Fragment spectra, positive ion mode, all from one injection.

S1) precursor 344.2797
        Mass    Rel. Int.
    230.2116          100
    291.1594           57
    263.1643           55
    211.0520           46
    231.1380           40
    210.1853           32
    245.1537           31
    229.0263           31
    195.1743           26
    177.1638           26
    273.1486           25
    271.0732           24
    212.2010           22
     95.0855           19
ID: Ion formula C19H38NO4+; adduct and structure open. This scan alone may not settle the call. It comes off at 9.3 min.

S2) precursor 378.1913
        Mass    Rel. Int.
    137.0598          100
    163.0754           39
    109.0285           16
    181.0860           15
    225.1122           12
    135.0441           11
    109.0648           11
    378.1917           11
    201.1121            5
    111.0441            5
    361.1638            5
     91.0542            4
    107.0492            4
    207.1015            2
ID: [M+NH4]+ of C20H24O6; best candidate, uncertain: Dibenzo-18-crown-6, c1ccc2c(c1)OCCOCCOc1ccccc1OCCOCCO2. Class: Organooxygen compounds. It comes off at 9.3 min.
Peak assignments: m/z 91.0542 C7H7+; m/z 107.0492 C7H7O+; m/z 109.0285 C6H5O2+; m/z 109.0648 C7H9O+; m/z 111.0441 C6H7O2+; m/z 135.0441 C8H7O2+; m/z 137.0598 C8H9O2+; m/z 163.0754 C10H11O2+; m/z 181.0860 C10H13O3+; m/z 201.1121 C10H17O4+; m/z 225.1122 C12H17O4+; m/z 361.1638 C20H25O6+ (loss of NH3); m/z 378.1917 precursor
Ranked candidates for C20H24O6 [M+NH4]+: Dibenzo-18-crown-6, c1ccc2c(c1)OCCOCCOc1ccccc1OCCOCCO2: 0.69; c1ccc2c(c1)OCCOCCOCCOc1ccccc1OCCO2: 0.07; none of these: 0.24

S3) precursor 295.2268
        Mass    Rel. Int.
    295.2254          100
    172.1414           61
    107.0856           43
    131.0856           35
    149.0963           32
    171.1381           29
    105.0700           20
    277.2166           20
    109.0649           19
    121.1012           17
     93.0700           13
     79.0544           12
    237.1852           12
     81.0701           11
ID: Ion formula C18H31O3+; adduct and structure open. It comes off at 9.2 min.
Peak assignments: m/z 79.0544 C6H7+; m/z 81.0701 C6H9+; m/z 93.0700 C7H9+; m/z 105.0700 C8H9+; m/z 107.0856 C8H11+; m/z 109.0649 C7H9O+; m/z 121.1012 C9H13+; m/z 131.0856 C10H11+; m/z 149.0963 C10H13O+; m/z 171.1381 C10H19O2+; m/z 237.1852 C15H25O2+ (loss of C3H6O); m/z 277.2166 C18H29O2+ (loss of H2O); m/z 295.2254 precursor

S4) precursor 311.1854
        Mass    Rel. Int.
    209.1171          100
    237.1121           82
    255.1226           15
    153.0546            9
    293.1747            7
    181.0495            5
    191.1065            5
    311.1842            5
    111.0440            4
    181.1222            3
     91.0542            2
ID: C17H27O5+; most likely C17H26O5 as [M+H]+. No structure assigned. It comes off at 9.4 min.
Peak assignments: m/z 111.0440 C6H7O2+; m/z 153.0546 C8H9O3+; m/z 181.0495 C9H9O4+; m/z 191.1065 C12H15O2+; m/z 209.1171 C12H17O3+; m/z 237.1121 C13H17O4+ (loss of C4H10O); m/z 255.1226 C13H19O5+ (loss of C4H8); m/z 293.1747 C17H25O4+ (loss of H2O); m/z 311.1842 precursor

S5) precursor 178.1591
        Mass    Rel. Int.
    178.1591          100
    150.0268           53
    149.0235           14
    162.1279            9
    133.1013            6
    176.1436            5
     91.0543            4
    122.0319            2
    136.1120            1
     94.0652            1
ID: Ion formula C12H20N+; adduct and structure open. It comes off at 9.2 min.

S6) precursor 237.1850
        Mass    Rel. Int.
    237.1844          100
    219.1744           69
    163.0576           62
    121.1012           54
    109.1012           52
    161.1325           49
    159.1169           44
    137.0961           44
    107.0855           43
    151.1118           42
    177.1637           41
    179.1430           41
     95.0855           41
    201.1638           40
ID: C15H25O2+; most likely C15H24O2 as [M+H]+. No structure assigned. It comes off at 9.4 min.
Peak assignments: m/z 95.0855 C7H11+; m/z 107.0855 C8H11+; m/z 109.1012 C8H13+; m/z 121.1012 C9H13+; m/z 137.0961 C9H13O+; m/z 151.1118 C10H15O+ (loss of C5H10O); m/z 159.1169 C12H15+ (loss of C3H10O2); m/z 161.1325 C12H17+ (loss of C3H8O2); m/z 177.1637 C13H21+ (loss of C2H4O2); m/z 179.1430 C12H19O+ (loss of C3H6O); m/z 201.1638 C15H21+ (loss of 2 H2O); m/z 219.1744 C15H23O+ (loss of H2O); m/z 237.1844 precursor

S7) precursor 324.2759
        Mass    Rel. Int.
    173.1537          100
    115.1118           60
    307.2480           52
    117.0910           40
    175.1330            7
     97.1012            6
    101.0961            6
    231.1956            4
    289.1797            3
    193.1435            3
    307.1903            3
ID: Fragments with one fitting formula: 117.0910 C6H13O2+, 115.1118 C7H15O+, 101.0961 C6H13O+, 97.1012 C7H13+. No formula scored well. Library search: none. It comes off at 9.2 min.

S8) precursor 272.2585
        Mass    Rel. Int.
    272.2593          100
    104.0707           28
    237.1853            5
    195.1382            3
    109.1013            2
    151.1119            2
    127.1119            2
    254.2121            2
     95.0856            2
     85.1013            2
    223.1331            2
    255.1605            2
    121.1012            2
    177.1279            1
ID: C16H34NO2+; most likely C16H33NO2 as [M+H]+. No structure assigned. It comes off at 9.1 min.
Peak assignments: m/z 85.1013 C6H13+; m/z 95.0856 C7H11+; m/z 104.0707 C4H10NO2+; m/z 109.1013 C8H13+; m/z 121.1012 C9H13+; m/z 127.1119 C8H15O+; m/z 272.2593 precursor

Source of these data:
Source given for the study: environmental samples
MS platform: Q Exactive
Study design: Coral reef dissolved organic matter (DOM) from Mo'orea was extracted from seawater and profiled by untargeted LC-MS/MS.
Material: seawater DOM (PPL extract)
Method: Q Exactive LC-MS/MS, PPL extract
Setting: coral reef, Mo'orea
Dataset: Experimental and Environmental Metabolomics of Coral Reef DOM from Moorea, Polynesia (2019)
